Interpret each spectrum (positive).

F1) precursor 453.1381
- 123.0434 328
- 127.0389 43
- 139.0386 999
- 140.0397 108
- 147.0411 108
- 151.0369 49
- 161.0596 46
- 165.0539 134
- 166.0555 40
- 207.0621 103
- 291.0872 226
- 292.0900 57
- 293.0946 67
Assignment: [M+H]+ of C21H24O11; a weak lead is Catechin 7-O-glucopyranoside, OCC1OC(Oc2cc(O)c3c(c2)OC(c2ccc(O)c(O)c2)C(O)C3)C(O)C(O)C1O or something close to it. Confidence 0.53. It comes off at 129 s.
Possible structures for C21H24O11 [M+H]+ (probability): Catechin 7-O-glucopyranoside, OCC1OC(Oc2cc(O)c3c(c2)OC(c2ccc(O)c(O)c2)C(O)C3)C(O)C(O)C1O, p=0.42; Catechin-5-O-glucoside, OCC1OC(Oc2cc(O)cc3c2CC(O)C(c2ccc(O)c(O)c2)O3)C(O)C(O)C1O, p=0.17; Catechin 4'-O-glucopyranoside, OCC1OC(Oc2ccc(C3Oc4cc(O)cc(O)c4CC3O)cc2O)C(O)C(O)C1O, p=0.07; Catechin 3'-glucoside, OCC1OC(Oc2cc(C3Oc4cc(O)cc(O)c4CC3O)ccc2O)C(O)C(O)C1O, p=0.05; other, p=0.29
Assigned peaks: 123.0434 = C7H7O2+; 127.0389 = C6H7O3+; 139.0386 = C7H7O3+; 161.0596 = C10H9O2+; 165.0539 = C9H9O3+; 291.0872 = C15H15O6+

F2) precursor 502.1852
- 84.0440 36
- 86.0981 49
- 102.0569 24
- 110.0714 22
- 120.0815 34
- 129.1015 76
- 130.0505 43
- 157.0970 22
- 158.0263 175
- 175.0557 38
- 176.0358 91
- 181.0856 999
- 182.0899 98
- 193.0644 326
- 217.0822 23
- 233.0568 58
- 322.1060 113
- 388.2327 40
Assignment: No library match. Ranked ion formulas (unconfirmed): C21H32N3O9S+ 0.09. It comes off at 211 s.

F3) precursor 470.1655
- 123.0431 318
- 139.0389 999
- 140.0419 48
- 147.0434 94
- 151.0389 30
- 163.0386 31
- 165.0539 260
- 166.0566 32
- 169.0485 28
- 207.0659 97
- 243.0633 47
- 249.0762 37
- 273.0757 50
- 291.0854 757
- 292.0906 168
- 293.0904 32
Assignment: [M+NH4]+ of C21H24O11; a weak lead is Catechin 7-O-glucopyranoside, OCC1OC(Oc2cc(O)c3c(c2)OC(c2ccc(O)c(O)c2)C(O)C3)C(O)C(O)C1O or something close to it. Class: Flavonoids. Confidence 0.53. It comes off at 148 s.
Possible structures for C21H24O11 [M+NH4]+ (probability): Catechin 7-O-glucopyranoside, OCC1OC(Oc2cc(O)c3c(c2)OC(c2ccc(O)c(O)c2)C(O)C3)C(O)C(O)C1O, p=0.38; Catechin 3-O-glucose, OCC1OC(OC2Cc3c(O)cc(O)cc3OC2c2ccc(O)c(O)c2)C(O)C(O)C1O, p=0.11; Catechin-5-O-glucoside, OCC1OC(Oc2cc(O)cc3c2CC(O)C(c2ccc(O)c(O)c2)O3)C(O)C(O)C1O, p=0.10; Catechin 3'-glucoside, OCC1OC(Oc2cc(C3Oc4cc(O)cc(O)c4CC3O)ccc2O)C(O)C(O)C1O, p=0.04; Catechin 4'-O-glucopyranoside, OCC1OC(Oc2ccc(C3Oc4cc(O)cc(O)c4CC3O)cc2O)C(O)C(O)C1O, p=0.04; other, p=0.33
Assigned peaks: 123.0431 = C7H7O2+; 139.0389 = C7H7O3+; 147.0434 = C9H7O2+; 165.0539 = C9H9O3+; 207.0659 = C11H11O4+; 243.0633 = C14H11O4+; 273.0757 = C15H13O5+; 291.0854 = C15H15O6+

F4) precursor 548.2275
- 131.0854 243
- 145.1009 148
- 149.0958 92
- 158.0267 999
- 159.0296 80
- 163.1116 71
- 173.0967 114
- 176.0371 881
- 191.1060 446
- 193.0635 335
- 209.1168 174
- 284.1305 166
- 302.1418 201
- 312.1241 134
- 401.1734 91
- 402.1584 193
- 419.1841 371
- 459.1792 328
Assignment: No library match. Ranked ion formulas (unconfirmed): C26H39NNaO8S+ 0.20. Mass differences fit C5H7NO3 to 419.1841. Small ions: 145.1009 C11H13+, 131.0854 C10H11+. It comes off at 125 s.

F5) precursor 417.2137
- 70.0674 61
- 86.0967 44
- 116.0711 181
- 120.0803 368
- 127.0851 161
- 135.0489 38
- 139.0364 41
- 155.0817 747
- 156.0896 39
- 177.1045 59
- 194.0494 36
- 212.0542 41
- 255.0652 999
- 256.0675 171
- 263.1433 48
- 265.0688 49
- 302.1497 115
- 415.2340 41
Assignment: Likely formula C21H28N4O5 ([M+H]+, ion C21H29N4O5+). Class: Polypeptides. A better scan would help confirm this. Confidence 0.91. It comes off at 210 s.
Possible structures for C21H28N4O5 [M+H]+ (probability): NCC(=O)N1CCCC1C(=O)NC(Cc1ccccc1)C(=O)N1CCCC1C(=O)O (in silico), p=0.19; other, p=0.81
Assigned peaks: 86.0967 = C5H12N+; 116.0711 = C5H10NO2+; 120.0803 = C8H10N+; 155.0817 = C7H11N2O2+; 212.0542 = C9H10NO5+; 255.0652 = C15H11O4+; 263.1433 = C19H19O+; 302.1497 = C16H20N3O3+

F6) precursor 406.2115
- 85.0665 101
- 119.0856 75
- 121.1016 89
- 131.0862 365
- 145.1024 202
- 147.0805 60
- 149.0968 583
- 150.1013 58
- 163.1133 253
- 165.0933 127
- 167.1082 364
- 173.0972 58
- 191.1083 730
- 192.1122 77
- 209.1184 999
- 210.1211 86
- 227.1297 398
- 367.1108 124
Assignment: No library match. No formula scored well. Small ions: 149.0968 C10H13O+, 131.0862 C10H11+, 121.1016 C9H13+, 119.0856 C9H11+. It comes off at 192 s.

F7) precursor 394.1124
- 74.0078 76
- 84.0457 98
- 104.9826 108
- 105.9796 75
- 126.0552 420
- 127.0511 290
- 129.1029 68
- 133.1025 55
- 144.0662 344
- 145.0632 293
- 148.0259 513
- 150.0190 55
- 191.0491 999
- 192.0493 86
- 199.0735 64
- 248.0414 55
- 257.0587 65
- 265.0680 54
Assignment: Best ion formula, uncertain: C14H24N3O6S2+. Confidence 0.67. It comes off at 178 s.
Possible structures for C14H23N3O6S2 [M+H]+ (probability): C=CCSSCC(NC(=O)CCC(N)C(=O)O)C(=O)NC(C)C(=O)O (in silico), p=0.13; other, p=0.87
Assigned peaks: 126.0552 = C6H8NO2+; 127.0511 = C5H7N2O2+; 129.1029 = C6H13N2O+; 144.0662 = C6H10NO3+; 145.0632 = C8H7N3+•; 148.0259 = C7H4N2O2+•; 150.0190 = C7H4NO3+; 192.0493 = C6H10NO6+; 199.0735 = C5H15N2O4S+; 248.0414 = C9H14NO3S2+; 257.0587 = C10H13N2O4S+; 265.0680 = C9H17N2O3S2+

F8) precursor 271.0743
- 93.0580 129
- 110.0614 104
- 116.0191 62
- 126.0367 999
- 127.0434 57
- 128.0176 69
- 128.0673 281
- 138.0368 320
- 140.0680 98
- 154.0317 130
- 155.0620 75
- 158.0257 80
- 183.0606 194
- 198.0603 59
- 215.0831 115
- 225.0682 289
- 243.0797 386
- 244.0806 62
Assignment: Likely formula C11H14N2O4S ([M+H]+, ion C11H15N2O4S+). Confidence 0.78. It comes off at 86 s.
Assigned peaks: 93.0580 = C6H7N+•; 126.0367 = C6H8NS+; 138.0368 = C7H8NS+; 154.0317 = C7H8NOS+; 158.0257 = C6H8NO2S+; 215.0831 = C9H15N2O2S+ (C2O2 lost); 225.0682 = C10H13N2O2S+ (CH2O2 lost); 243.0797 = C10H15N2O3S+ (CO lost)

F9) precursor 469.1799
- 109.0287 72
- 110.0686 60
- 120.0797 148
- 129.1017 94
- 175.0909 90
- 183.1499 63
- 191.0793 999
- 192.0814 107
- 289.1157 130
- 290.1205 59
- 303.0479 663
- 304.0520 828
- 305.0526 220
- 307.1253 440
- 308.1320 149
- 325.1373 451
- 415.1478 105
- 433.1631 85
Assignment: Best ion formula, uncertain: C21H29N2O10+. A better scan would help confirm this. Confidence 0.83. It comes off at 229 s.
Assigned peaks: 109.0287 = C6H5O2+; 120.0797 = C8H10N+; 129.1017 = C6H13N2O+; 183.1499 = C10H19N2O+; 289.1157 = C12H19NO7+•; 304.0520 = C10H12N2O9+•; 308.1320 = C12H22NO8+; 325.1373 = C15H21N2O6+; 415.1478 = C21H23N2O7+ (3 H2O lost)

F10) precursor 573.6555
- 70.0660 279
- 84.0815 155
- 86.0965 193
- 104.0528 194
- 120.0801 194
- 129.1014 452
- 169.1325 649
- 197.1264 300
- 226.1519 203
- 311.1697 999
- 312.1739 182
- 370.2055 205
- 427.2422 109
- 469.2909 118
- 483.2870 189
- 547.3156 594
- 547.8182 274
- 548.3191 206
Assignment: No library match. No formula scored well. Small ions: 120.0801 C8H10N+, 86.0965 C5H12N+, 84.0815 C5H10N+, 70.0660 C4H8N+. It comes off at 265 s.

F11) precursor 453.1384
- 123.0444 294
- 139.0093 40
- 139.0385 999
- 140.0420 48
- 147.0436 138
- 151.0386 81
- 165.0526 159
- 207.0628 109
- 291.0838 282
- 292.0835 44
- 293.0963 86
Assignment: [M+H]+ of C21H24O11; a weak lead is Catechin 7-O-glucopyranoside, OCC1OC(Oc2cc(O)c3c(c2)OC(c2ccc(O)c(O)c2)C(O)C3)C(O)C(O)C1O or something close to it. Class: Flavonoids. Confidence 0.53. It comes off at 127 s.
Possible structures for C21H24O11 [M+H]+ (probability): Catechin 7-O-glucopyranoside, OCC1OC(Oc2cc(O)c3c(c2)OC(c2ccc(O)c(O)c2)C(O)C3)C(O)C(O)C1O, p=0.42; Catechin-5-O-glucoside, OCC1OC(Oc2cc(O)cc3c2CC(O)C(c2ccc(O)c(O)c2)O3)C(O)C(O)C1O, p=0.17; Catechin 4'-O-glucopyranoside, OCC1OC(Oc2ccc(C3Oc4cc(O)cc(O)c4CC3O)cc2O)C(O)C(O)C1O, p=0.07; Catechin 3'-glucoside, OCC1OC(Oc2cc(C3Oc4cc(O)cc(O)c4CC3O)ccc2O)C(O)C(O)C1O, p=0.05; other, p=0.29
Assigned peaks: 123.0444 = C7H7O2+; 139.0385 = C7H7O3+; 147.0436 = C9H7O2+; 151.0386 = C8H7O3+; 291.0838 = C15H15O6+

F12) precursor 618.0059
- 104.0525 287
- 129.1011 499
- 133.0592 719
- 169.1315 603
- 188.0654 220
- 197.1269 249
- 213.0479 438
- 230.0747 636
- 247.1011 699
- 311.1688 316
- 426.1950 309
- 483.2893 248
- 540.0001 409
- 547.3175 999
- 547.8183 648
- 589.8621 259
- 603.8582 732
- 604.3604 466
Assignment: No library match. No formula scored well. It comes off at 255 s.

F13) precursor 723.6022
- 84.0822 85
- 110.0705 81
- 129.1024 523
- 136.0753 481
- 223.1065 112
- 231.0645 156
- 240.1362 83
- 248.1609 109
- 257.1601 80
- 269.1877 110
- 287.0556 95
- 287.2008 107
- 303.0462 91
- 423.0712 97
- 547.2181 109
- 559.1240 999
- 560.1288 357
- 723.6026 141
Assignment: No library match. No formula scored well. Small ions: 129.1024 C6H13N2O+, 110.0705 C5H8N3+. It comes off at 212 s.

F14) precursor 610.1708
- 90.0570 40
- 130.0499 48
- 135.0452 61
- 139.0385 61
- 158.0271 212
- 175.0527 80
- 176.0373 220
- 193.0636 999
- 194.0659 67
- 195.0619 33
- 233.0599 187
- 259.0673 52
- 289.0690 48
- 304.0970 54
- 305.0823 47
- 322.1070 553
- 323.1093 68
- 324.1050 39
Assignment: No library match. Ranked ion formulas (unconfirmed): C20H37NO18P+ 0.17. It comes off at 166 s.

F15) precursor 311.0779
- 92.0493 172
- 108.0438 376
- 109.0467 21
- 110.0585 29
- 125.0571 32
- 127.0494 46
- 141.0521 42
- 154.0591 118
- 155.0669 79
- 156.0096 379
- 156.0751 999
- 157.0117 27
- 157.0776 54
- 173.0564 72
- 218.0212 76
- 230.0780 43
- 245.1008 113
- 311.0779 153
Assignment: Likely Sulfadimethoxine, COc1cc(NS(=O)(=O)c2ccc(N)cc2)nc(OC)n1 (C12H14N4O4S, [M+H]+). Much of the strong signal is not assigned to this ion. It comes off at 263 s.

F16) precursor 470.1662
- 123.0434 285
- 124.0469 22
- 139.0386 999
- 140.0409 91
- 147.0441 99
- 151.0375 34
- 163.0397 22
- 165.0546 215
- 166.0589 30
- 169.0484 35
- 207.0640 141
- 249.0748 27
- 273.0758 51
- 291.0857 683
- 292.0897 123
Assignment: [M+NH4]+ of C21H24O11; a weak lead is Catechin 7-O-glucopyranoside, OCC1OC(Oc2cc(O)c3c(c2)OC(c2ccc(O)c(O)c2)C(O)C3)C(O)C(O)C1O or something close to it. Class: Flavonoids. Confidence 0.53. It comes off at 149 s.
Possible structures for C21H24O11 [M+NH4]+ (probability): Catechin 7-O-glucopyranoside, OCC1OC(Oc2cc(O)c3c(c2)OC(c2ccc(O)c(O)c2)C(O)C3)C(O)C(O)C1O, p=0.38; Catechin 3-O-glucose, OCC1OC(OC2Cc3c(O)cc(O)cc3OC2c2ccc(O)c(O)c2)C(O)C(O)C1O, p=0.11; Catechin-5-O-glucoside, OCC1OC(Oc2cc(O)cc3c2CC(O)C(c2ccc(O)c(O)c2)O3)C(O)C(O)C1O, p=0.10; Catechin 3'-glucoside, OCC1OC(Oc2cc(C3Oc4cc(O)cc(O)c4CC3O)ccc2O)C(O)C(O)C1O, p=0.04; Catechin 4'-O-glucopyranoside, OCC1OC(Oc2ccc(C3Oc4cc(O)cc(O)c4CC3O)cc2O)C(O)C(O)C1O, p=0.04; other, p=0.33
Assigned peaks: 123.0434 = C7H7O2+; 139.0386 = C7H7O3+; 147.0441 = C9H7O2+; 165.0546 = C9H9O3+; 207.0640 = C11H11O4+; 273.0758 = C15H13O5+; 291.0857 = C15H15O6+

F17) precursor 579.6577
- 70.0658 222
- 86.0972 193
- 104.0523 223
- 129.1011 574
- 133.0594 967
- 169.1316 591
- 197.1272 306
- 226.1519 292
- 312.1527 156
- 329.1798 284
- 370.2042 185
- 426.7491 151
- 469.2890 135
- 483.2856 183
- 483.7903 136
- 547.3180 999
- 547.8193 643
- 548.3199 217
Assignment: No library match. No formula scored well. Small ions: 86.0972 C5H12N+, 70.0658 C4H8N+. It comes off at 258 s.

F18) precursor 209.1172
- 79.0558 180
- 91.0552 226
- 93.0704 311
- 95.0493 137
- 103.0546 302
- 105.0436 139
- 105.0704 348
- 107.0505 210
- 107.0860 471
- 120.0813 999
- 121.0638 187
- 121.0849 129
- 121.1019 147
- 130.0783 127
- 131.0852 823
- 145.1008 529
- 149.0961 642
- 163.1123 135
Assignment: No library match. No formula scored well. Mass differences fit CH2O2 to 163.1123, C2H4O2 to 149.0961, CH2O2 + H2O to 145.1008. Small ions: 163.1123 C11H15O+, 145.1008 C11H13+, 131.0852 C10H11+, 121.1019 C9H13+, 107.0860 C8H11+, 105.0704 C8H9+, 103.0546 C8H7+, 93.0704 C7H9+, 91.0552 C7H7+. It comes off at 172 s.

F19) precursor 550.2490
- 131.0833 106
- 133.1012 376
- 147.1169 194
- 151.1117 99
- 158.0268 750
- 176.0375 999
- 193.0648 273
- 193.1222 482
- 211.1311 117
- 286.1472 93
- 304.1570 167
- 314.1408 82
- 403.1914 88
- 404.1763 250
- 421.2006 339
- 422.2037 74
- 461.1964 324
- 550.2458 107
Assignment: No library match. No formula scored well. Small ions: 147.1169 C11H15+, 133.1012 C10H13+. It comes off at 169 s.

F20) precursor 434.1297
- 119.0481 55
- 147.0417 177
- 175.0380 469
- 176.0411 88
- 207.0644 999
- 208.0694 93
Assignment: [M+NH4]+ of C17H20O12; best candidate, uncertain: 2-O-sinapoyl-glucaric acid, COc1cc(C=CC(=O)OC(C(=O)O)C(O)C(O)C(O)C(=O)O)cc(OC)c1O. Class: Organooxygen compounds. Confidence 0.54. It comes off at 153 s.
Possible structures for C17H20O12 [M+NH4]+ (probability): 2-O-sinapoyl-glucaric acid, COc1cc(C=CC(=O)OC(C(=O)O)C(O)C(O)C(O)C(=O)O)cc(OC)c1O, p=0.54; COc1cc(C=CC(=O)O)cc(OC)c1OC(=O)C(O)C(O)C(O)C(O)C(=O)O, p=0.05; other, p=0.41
Assigned peaks: 119.0481 = C8H7O+; 175.0380 = C10H7O3+; 207.0644 = C11H11O4+

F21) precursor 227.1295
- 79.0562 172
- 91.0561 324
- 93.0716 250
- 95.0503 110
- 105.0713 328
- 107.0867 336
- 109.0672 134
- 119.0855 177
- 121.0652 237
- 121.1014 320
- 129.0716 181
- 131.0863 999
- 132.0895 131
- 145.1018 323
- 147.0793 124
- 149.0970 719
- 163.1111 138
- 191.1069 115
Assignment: [M+H]+ of C12H18O4; best candidate, uncertain: 12-hydroxyjasmonic acid, O=C(O)CC1CCC(=O)C1CC=CCCO. Confidence 0.54. It comes off at 192 s.
Possible structures for C12H18O4 [M+H]+ (probability): 12-hydroxyjasmonic acid, O=C(O)CC1CCC(=O)C1CC=CCCO, p=0.54; 4'-hydroxyjasmonic acid, CC(O)C=CCC1C(=O)CCC1CC(=O)O, p=0.07; 8-hydroxyjasmonic acid, CCC=CC(O)C1C(=O)CCC1CC(=O)O, p=0.03; other, p=0.36
Assigned peaks: 119.0855 = C9H11+; 121.0652 = C8H9O+; 121.1014 = C9H13+; 131.0863 = C10H11+ (C2H8O4 lost); 145.1018 = C11H13+ (CH6O4 lost); 147.0793 = C10H11O+ (C2H8O3 lost); 149.0970 = C10H13O+ (C2H6O3 lost); 163.1111 = C11H15O+ (CH2O2 + H2O lost); 191.1069 = C12H15O2+ (2 H2O lost)

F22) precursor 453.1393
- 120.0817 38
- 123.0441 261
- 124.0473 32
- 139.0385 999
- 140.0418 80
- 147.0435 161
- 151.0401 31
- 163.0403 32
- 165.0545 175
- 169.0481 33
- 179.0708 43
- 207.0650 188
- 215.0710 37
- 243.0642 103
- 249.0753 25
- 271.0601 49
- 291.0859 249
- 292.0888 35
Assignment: [M+H]+ of C21H24O11; a weak lead is Catechin 7-O-glucopyranoside, OCC1OC(Oc2cc(O)c3c(c2)OC(c2ccc(O)c(O)c2)C(O)C3)C(O)C(O)C1O or something close to it. Class: Flavonoids. Confidence 0.53. It comes off at 146 s.
Possible structures for C21H24O11 [M+H]+ (probability): Catechin 7-O-glucopyranoside, OCC1OC(Oc2cc(O)c3c(c2)OC(c2ccc(O)c(O)c2)C(O)C3)C(O)C(O)C1O, p=0.41; Catechin-5-O-glucoside, OCC1OC(Oc2cc(O)cc3c2CC(O)C(c2ccc(O)c(O)c2)O3)C(O)C(O)C1O, p=0.17; Catechin 4'-O-glucopyranoside, OCC1OC(Oc2ccc(C3Oc4cc(O)cc(O)c4CC3O)cc2O)C(O)C(O)C1O, p=0.07; Catechin 3'-glucoside, OCC1OC(Oc2cc(C3Oc4cc(O)cc(O)c4CC3O)ccc2O)C(O)C(O)C1O, p=0.05; other, p=0.30
Assigned peaks: 123.0441 = C7H7O2+; 139.0385 = C7H7O3+; 147.0435 = C9H7O2+; 165.0545 = C9H9O3+; 179.0708 = C10H11O3+; 207.0650 = C11H11O4+; 243.0642 = C14H11O4+; 271.0601 = C15H11O5+; 291.0859 = C15H15O6+

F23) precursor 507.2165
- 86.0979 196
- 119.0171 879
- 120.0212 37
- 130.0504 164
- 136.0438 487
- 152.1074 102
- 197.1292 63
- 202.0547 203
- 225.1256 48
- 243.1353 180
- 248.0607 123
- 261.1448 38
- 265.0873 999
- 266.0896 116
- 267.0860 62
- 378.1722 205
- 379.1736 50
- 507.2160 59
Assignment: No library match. No formula scored well. Mass differences fit C5H7NO3 to 378.1722. Small ions: 152.1074 C9H14NO+, 130.0504 C5H8NO3+. It comes off at 186 s.

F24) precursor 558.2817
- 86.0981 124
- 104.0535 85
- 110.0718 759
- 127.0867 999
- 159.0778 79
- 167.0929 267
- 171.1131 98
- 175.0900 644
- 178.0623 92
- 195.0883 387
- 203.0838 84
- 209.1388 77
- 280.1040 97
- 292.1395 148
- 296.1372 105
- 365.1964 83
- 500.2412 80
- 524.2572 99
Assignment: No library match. No formula scored well. It comes off at 200 s.

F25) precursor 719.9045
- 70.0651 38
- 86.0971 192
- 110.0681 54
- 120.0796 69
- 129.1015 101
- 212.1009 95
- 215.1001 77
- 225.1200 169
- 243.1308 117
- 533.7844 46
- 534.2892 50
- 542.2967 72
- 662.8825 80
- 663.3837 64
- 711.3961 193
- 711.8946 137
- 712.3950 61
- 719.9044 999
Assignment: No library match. No formula scored well. Small ions: 86.0971 C5H12N+, 70.0651 C4H8N+. It comes off at 268 s.

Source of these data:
Source given for the study: food metagenome
MS platform: maXis
Preparation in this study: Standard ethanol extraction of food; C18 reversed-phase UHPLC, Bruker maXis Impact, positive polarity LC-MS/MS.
Sample metadata: extract: ethanol; method: C18 RP-UHPLC, maXis Impact, positive LC-MS/MS
Project: GFOP - Food - Plate13 complex
Tags: Global FoodOmics, GFOP, food, complex foods, metabolome, microbiome
